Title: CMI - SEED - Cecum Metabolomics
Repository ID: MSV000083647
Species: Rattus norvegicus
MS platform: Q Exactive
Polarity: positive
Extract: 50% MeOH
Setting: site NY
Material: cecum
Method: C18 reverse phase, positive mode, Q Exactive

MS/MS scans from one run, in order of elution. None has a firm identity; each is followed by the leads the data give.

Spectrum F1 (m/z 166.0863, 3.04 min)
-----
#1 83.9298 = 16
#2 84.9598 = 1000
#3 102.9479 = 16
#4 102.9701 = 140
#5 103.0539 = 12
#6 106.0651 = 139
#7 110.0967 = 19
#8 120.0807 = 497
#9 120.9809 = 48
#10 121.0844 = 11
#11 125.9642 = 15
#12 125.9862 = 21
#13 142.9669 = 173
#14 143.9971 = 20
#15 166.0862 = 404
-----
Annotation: Ion formula C9H12NO2+; adduct and structure open. Some main peaks are unassigned, so the spectrum may be mixed.

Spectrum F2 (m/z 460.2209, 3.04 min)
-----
#1 70.0656 = 83 = C4H8N+
#2 72.0814 = 300 = C4H10N+
#3 86.0967 = 176 = C5H12N+
#4 89.0602 = 65
#5 169.2037 = 72
#6 242.7744 = 67
#7 412.0487 = 79
#8 442.8379 = 75
#9 460.2191 = 1000 = precursor
-----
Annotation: Tentatively Dicoumaroyl Spermidine, O=C(C=Cc1ccc(O)cc1)NCCCCNCCCNC(=O)C=Cc1ccc(O)cc1 or a related isomer (C25H31N3O4, [M+Na]+). This ion alone may not settle the call.

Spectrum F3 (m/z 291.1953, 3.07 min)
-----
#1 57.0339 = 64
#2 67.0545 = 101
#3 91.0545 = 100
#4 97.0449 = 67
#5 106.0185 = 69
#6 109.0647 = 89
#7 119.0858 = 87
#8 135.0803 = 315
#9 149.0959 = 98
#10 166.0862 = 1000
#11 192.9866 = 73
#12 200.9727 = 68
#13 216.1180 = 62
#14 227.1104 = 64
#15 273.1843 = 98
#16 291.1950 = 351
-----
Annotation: Ion formula probably C18H27O3+. Some main peaks are unassigned, so the spectrum may be mixed.

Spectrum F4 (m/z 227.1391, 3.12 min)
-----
#1 86.0966 = 290 = C5H12N+ (C6H7NO3 lost)
#2 97.0282 = 151 = C5H5O2+ (C6H14N2O lost)
#3 107.9489 = 34
#4 124.1077 = 35
#5 129.0655 = 72 = C5H9N2O2+ (C6H10O lost)
#6 157.0003 = 39
#7 157.0608 = 1000 = C6H9N2O3+ (C5H10 lost)
#8 172.9790 = 37
#9 197.8746 = 35
#10 203.1996 = 37
-----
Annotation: [M+H]+ of C11H18N2O3; best candidate, uncertain: pentobarbital, CCCC(C)C1(CC)C(=O)NC(=O)NC1=O.
Ranked candidates for C11H18N2O3 [M+H]+: pentobarbital, CCCC(C)C1(CC)C(=O)NC(=O)NC1=O 59%; Amobarbital, CCC1(CCC(C)C)C(=O)N=C(O)NC1=O 14%; 5-ethyl-5-pentan-3-yl-1,3-diazinane-2,4,6-trione, CCC(CC)C1(CC)C(=O)NC(=O)NC1=O 8%; none of these 19%

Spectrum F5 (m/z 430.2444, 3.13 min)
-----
#1 70.0654 = 51 = C4H8N+
#2 81.0701 = 81 = C6H9+
#3 84.0810 = 71 = C5H10N+ tetrahydropyridinium (piperidine type)
#4 86.0965 = 59 = C5H12N+
#5 91.9429 = 51
#6 101.0705 = 44
#7 102.0914 = 71 = C5H12NO+
#8 112.1443 = 50
#9 115.0389 = 56 = C5H7O3+ (*C(=O)CCC(=O)OC)
#10 123.1168 = 229 = C9H15+
#11 159.0654 = 277 = C7H11O4+ (*CCOC(=O)CCC(=O)OC)
#12 176.0917 = 59 = C7H14NO4+
#13 216.1230 = 1000 = C10H18NO4+
#14 217.1274 = 63
#15 273.1234 = 283
#16 327.9574 = 53
#17 369.2671 = 59
#18 389.2277 = 171
#19 430.2457 = 358 = precursor
-----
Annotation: [M+H]+ of C21H35NO8, probably COC(=O)CCC(=O)OCCN1C(C)(C)CC(OC(=O)CCC(=O)OC)CC1(C)C.
Ranked candidates for C21H35NO8 [M+H]+: COC(=O)CCC(=O)OCCN1C(C)(C)CC(OC(=O)CCC(=O)OC)CC1(C)C 75%; none of these 25%

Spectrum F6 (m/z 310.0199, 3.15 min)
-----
#1 62.9961 = 27
#2 71.9150 = 30
#3 83.0857 = 37
#4 119.1166 = 35
#5 126.0913 = 60
#6 181.1360 = 35
#7 228.0479 = 1000 = C13H10NOS+ (H2O3S lost)
#8 228.0697 = 43
#9 229.0546 = 403 = C13H11NOS+•
#10 246.9963 = 38
#11 310.0192 = 255 = precursor
-----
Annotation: Ion formula probably C13H12NO4S2+.

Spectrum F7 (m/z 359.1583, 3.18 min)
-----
#1 86.0965 = 383 = C5H12N+
#2 87.0999 = 46
#3 129.1027 = 56 = C6H13N2O+
#4 129.1669 = 53
#5 151.8206 = 50
#6 199.1803 = 85
#7 204.0633 = 513 = C9H11NNaO3+ (C8H13NO2 lost)
#8 206.0430 = 89 = C8H9NNaO4+ (C9H15NO lost)
#9 222.0910 = 48 = C15H12NO+ (C2H12NNaO4 lost)
#10 359.1573 = 1000 = precursor
-----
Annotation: Ion C17H24N2NaO5+, likely [M+Na]+ of C17H24N2O5; structure open. This scan alone may not settle the call.

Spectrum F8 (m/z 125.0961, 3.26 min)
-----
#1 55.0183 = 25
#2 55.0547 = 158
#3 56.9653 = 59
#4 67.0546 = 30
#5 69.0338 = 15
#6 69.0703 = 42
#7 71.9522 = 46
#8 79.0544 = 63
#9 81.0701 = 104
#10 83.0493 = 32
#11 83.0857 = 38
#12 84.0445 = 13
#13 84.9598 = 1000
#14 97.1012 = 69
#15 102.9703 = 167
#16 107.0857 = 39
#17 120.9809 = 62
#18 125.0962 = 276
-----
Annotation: Ion C8H13O+, likely [M+H]+ of C8H12O; structure open. Some main peaks are unassigned, so the spectrum may be mixed.

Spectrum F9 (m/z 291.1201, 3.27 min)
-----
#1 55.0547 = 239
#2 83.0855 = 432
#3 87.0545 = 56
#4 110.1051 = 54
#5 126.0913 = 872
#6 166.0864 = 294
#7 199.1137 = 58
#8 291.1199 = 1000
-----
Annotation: Ion formula probably C14H20NaO5+. This scan alone may not settle the call.

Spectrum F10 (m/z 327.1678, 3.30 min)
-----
#1 70.0654 = 54 = C4H8N+
#2 86.0966 = 53 = C5H12N+
#3 148.0733 = 393 = C7H11NNaO+ (C10H13NO2 lost)
#4 202.0096 = 46
#5 202.0837 = 1000 = C10H13NNaO2+ (C7H11NO lost)
#6 228.0482 = 56
#7 236.0285 = 47
#8 293.6826 = 49
#9 327.1696 = 111 = precursor
-----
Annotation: Ion formula probably C17H24N2NaO3+. This scan alone may not settle the call.

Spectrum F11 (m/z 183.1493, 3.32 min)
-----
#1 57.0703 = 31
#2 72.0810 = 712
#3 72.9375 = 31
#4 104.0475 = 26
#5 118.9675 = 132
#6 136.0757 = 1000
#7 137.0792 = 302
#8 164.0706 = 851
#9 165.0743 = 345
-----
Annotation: Ion formula C10H19N2O+; adduct and structure open. Some main peaks are unassigned, so the spectrum may be mixed.

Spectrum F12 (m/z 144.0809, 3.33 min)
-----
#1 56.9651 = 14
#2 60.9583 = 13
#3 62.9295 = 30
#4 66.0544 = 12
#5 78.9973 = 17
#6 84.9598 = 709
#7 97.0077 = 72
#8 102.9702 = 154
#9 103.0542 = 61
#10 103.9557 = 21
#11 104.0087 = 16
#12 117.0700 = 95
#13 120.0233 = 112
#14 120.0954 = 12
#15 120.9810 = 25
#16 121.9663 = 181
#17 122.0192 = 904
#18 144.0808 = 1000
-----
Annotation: Ion formula C10H10N+; adduct and structure open. May be an in-source fragment. Some main peaks are unassigned, so the spectrum may be mixed.

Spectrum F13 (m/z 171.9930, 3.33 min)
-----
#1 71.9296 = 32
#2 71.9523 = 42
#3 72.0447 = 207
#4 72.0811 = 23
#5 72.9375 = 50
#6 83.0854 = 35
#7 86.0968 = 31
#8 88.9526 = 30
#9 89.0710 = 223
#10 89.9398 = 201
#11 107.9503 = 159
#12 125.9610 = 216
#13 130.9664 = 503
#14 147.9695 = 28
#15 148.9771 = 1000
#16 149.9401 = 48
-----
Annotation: Reads as inorganic or metal-containing ion.

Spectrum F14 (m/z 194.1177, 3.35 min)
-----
#1 58.0656 = 181 = C3H8N+ (C8H8O2 lost)
#2 69.0700 = 7
#3 71.9522 = 123
#4 79.0540 = 7
#5 91.0542 = 9
#6 107.0491 = 17
#7 111.9683 = 37
#8 112.9782 = 47
#9 119.0851 = 9
#10 129.9787 = 15
#11 130.9673 = 8
#12 130.9888 = 36
#13 131.0855 = 12
#14 133.1009 = 13
#15 134.0960 = 8
#16 135.0440 = 585 = C8H7O2+ (C3H9N lost)
#17 136.0477 = 25
#18 139.8966 = 6
#19 147.1168 = 28
#20 149.0960 = 8
#21 157.1012 = 10
#22 175.1116 = 58
#23 176.1150 = 13
#24 194.1175 = 1000 = precursor
-----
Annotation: Ion C11H16NO2+, likely [M]+ of C11H16NO2; structure open.
Ranked candidates for C11H16NO2 [M]+: (4-carboxyphenyl)methyl-trimethylazanium, C[N+](C)(C)Cc1ccc(C(=O)O)cc1 48%; (3-carboxyphenyl)methyl-trimethylazanium, C[N+](C)(C)Cc1cccc(C(=O)O)c1 3%; none of these 49%

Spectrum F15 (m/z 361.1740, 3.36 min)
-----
#1 115.9490 = 50
#2 134.9719 = 47
#3 157.0319 = 48
#4 204.0631 = 486 = C9H11NNaO3+ (C8H15NO2 lost)
#5 236.8658 = 57
#6 273.1246 = 101 = C15H17N2O3+ (C2H9NaO2 lost)
#7 361.1722 = 1000 = precursor
-----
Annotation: Ion formula probably C17H26N2NaO5+. This scan alone may not settle the call.

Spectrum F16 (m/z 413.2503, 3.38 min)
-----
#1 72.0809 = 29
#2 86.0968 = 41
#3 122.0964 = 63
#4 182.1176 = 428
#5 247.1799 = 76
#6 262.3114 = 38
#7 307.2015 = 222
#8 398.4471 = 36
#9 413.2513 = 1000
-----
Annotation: By mass alone: 122.0964 C8H12N+, 86.0968 C5H12N+, 72.0809 C4H10N+.
